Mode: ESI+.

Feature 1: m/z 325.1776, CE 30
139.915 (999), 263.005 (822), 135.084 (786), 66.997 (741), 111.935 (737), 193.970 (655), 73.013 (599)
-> Ion formula C16H30KO4+; adduct and structure open. This ion alone may not settle the call. Some main peaks are unassigned, so the spectrum may be mixed. RT 46.3 min.

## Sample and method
Species named by the depositors: Reticulitermes speratus
Instrument: Q Exactive
This injection: isolate: KF_MT548; tissue: King food; organism: Reticulitermes speratus
Repository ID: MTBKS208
